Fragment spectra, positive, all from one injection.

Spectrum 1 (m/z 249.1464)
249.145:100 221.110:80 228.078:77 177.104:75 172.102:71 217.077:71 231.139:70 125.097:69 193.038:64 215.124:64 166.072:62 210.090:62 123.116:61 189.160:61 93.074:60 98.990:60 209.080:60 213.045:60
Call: Best ion formula, uncertain: C13H22NaO3+. A better scan would help confirm this. Some main peaks are unassigned, so the spectrum may be mixed. RT 3.5 min.

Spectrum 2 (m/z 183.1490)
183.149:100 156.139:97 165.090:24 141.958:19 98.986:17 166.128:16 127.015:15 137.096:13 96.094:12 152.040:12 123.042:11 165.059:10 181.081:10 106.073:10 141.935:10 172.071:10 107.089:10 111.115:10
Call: Best ion formula, uncertain: C10H19N2O+. A better scan would help confirm this. RT 3.5 min.

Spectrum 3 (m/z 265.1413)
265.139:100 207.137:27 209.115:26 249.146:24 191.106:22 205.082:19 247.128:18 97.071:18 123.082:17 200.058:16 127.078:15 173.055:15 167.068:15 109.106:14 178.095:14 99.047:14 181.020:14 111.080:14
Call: Best ion formula, uncertain: C13H22NaO4+. RT 3.5 min.

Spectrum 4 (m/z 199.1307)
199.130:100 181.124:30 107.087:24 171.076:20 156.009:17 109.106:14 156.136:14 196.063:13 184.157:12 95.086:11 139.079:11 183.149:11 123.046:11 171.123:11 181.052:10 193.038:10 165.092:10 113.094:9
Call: No confident match or formula. RT 3.5 min.

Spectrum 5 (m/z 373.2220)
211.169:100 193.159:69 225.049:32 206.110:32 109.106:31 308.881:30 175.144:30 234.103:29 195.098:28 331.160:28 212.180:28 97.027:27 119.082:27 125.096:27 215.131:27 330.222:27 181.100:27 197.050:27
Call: Likely formula C19H32O7 ([M+H]+, ion C19H33O7+). Some main peaks are unassigned, so the spectrum may be mixed. RT 3.5 min.

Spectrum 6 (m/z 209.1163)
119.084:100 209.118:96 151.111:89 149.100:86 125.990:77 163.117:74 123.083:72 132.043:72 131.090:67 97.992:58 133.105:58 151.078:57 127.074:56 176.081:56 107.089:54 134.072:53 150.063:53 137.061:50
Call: The ion is C12H17O3+. A better scan would help confirm this. Some main peaks are unassigned, so the spectrum may be mixed. RT 3.5 min.

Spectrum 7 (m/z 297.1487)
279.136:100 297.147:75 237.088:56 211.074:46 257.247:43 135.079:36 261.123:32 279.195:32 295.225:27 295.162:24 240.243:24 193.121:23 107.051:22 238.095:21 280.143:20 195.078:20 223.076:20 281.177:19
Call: The ion is C19H21O3+. A better scan would help confirm this. Some main peaks are unassigned, so the spectrum may be mixed. RT 3.5 min.

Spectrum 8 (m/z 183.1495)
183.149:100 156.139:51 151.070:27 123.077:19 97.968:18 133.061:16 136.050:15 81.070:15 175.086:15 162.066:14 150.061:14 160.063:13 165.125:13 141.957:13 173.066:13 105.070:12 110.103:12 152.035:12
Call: Best ion formula, uncertain: C10H19N2O+. A better scan would help confirm this. Some main peaks are unassigned, so the spectrum may be mixed. RT 3.5 min.

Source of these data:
Organism: Homo sapiens
Instrument: maXis
Preparation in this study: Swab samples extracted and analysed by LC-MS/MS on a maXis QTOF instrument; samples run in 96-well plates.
Material: skin of right hand
Project: Amazon skin and environmental samples
Repository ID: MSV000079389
